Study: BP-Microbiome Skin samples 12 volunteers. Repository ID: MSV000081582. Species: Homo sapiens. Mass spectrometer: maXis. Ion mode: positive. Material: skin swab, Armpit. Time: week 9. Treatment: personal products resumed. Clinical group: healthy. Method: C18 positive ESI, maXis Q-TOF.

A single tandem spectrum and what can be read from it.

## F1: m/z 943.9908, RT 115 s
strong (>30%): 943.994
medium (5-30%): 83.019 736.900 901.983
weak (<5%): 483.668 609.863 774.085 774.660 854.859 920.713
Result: Losses from the precursor: C2H2O to 901.983.
